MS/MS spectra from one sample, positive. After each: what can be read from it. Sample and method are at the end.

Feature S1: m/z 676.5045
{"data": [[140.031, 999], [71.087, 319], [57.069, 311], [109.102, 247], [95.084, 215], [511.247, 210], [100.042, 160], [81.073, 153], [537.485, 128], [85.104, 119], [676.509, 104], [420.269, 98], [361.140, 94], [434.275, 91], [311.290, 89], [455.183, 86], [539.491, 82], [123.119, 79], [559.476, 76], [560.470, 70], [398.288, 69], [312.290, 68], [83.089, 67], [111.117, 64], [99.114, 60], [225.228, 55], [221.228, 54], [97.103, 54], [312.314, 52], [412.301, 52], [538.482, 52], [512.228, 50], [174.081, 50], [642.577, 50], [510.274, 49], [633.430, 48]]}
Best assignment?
Fragments with one fitting formula: 109.102 C8H13+, 71.087 C5H11+, 57.069 C4H9+. Elutes at 232 s.

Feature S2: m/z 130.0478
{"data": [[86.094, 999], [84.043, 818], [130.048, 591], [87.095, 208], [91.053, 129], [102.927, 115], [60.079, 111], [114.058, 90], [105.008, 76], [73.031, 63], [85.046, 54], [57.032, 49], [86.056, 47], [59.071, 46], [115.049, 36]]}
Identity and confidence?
Losses from the precursor: CH2O2 to 84.043. Elutes at 88 s.

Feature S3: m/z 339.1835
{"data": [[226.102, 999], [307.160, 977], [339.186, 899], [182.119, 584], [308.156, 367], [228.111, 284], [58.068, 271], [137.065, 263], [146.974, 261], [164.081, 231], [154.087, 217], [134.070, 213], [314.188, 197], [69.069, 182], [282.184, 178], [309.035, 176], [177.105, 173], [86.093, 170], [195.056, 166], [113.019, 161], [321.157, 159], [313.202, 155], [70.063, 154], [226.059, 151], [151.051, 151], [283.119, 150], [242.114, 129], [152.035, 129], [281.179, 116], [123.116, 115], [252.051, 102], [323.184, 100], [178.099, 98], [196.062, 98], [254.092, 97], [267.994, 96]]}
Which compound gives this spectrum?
Fragments with one fitting formula: 154.087 C8H12NO2+, 69.069 C5H9+. Elutes at 86 s.

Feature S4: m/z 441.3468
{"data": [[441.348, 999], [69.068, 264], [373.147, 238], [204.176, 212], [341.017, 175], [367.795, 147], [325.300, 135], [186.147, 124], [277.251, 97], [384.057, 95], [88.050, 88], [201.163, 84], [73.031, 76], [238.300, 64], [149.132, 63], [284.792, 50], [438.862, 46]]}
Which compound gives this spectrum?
Fragments with one fitting formula: 149.132 C11H17+, 69.068 C5H9+. Elutes at 185 s.

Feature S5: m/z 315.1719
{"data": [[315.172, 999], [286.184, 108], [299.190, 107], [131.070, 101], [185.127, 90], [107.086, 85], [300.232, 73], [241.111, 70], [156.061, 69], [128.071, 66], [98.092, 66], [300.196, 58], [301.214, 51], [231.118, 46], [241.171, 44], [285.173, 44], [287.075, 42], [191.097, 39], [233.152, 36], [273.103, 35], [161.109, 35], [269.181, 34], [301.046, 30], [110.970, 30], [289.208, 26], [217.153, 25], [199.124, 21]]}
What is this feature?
Losses from the precursor: C2H2O3 to 241.171. Fragments with one fitting formula: 107.086 C8H11+. Elutes at 103 s.

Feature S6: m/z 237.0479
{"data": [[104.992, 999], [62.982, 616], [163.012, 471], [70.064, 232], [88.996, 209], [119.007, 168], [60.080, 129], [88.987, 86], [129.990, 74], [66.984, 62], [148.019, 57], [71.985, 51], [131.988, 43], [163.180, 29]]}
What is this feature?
Fragments with one fitting formula: 70.064 C4H8N+. Commonly read as 70.064 (proline immonium), though other structures fit. Elutes at 21 s.

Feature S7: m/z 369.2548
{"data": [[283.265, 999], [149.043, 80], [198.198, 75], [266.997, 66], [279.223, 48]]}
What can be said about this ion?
Candidate ion formulas, none certain: C21H38O3P+ (score 0.50, explains 73%). If right, neutral C21H37O3P, [M+H]+. Elutes at 167 s.

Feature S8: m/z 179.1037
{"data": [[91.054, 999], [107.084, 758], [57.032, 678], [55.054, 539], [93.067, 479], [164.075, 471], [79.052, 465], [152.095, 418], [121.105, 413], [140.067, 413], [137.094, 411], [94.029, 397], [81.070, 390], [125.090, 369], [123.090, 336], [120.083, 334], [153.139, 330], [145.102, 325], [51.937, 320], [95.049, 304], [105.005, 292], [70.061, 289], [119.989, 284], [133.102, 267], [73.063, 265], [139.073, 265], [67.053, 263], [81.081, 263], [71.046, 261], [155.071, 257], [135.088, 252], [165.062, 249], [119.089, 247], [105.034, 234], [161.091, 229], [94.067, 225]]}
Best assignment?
Losses from the precursor: C2H2O to 137.094. Fragments with one fitting formula: 57.032 C3H5O+, 55.054 C4H7+. Elutes at 91 s.

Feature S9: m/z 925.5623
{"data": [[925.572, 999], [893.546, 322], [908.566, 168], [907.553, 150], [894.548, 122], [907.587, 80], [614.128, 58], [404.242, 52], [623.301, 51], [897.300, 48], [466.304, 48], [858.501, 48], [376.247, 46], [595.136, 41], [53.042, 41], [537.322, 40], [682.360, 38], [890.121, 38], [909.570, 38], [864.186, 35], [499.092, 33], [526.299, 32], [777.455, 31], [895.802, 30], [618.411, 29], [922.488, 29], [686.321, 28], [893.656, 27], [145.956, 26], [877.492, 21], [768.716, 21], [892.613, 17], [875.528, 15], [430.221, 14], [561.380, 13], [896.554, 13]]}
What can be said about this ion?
Best ion formula, uncertain: C49H77N6O11+. Elutes at 124 s.

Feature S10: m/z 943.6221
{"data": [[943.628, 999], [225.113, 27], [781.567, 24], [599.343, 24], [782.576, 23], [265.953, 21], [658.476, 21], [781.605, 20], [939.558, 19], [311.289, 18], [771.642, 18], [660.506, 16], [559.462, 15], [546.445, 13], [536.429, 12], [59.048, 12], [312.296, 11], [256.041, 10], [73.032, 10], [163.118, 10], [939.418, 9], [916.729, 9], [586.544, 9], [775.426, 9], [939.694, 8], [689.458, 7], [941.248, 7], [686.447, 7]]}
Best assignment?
Losses from the precursor: C6H10O5 to 781.567. Fragments with one fitting formula: 59.048 C3H7O+. Elutes at 223 s.

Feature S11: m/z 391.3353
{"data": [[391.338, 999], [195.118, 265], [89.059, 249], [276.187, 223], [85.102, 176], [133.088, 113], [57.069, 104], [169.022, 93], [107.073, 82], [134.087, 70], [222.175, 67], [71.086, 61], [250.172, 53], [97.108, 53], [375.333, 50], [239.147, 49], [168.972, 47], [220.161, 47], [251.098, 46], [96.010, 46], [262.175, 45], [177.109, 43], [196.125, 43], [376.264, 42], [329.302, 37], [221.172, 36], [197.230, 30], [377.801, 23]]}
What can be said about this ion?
Fragments with one fitting formula: 89.059 C4H9O2+, 85.102 C6H13+, 57.069 C4H9+. Commonly read as 89.059 (polyethylene glycol unit), though other structures fit. Elutes at 172 s.

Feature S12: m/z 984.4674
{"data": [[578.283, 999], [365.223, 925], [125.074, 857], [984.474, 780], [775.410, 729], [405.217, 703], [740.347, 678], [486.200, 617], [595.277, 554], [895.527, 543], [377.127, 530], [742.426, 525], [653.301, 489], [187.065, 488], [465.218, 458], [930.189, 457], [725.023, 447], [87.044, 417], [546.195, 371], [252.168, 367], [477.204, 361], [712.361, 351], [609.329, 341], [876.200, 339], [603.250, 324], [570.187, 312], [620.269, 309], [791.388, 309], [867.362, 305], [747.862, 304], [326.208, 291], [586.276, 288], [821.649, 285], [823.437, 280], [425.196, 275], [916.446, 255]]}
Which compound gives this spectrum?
Fragments with one fitting formula: 87.044 C4H7O2+. Elutes at 97 s.

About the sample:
Sample origin: Antarctic bacteria
Acquired on: Agilent QTOF
Run details: medium: CGA; treatment: sodium nitroprusside (SNP)
Data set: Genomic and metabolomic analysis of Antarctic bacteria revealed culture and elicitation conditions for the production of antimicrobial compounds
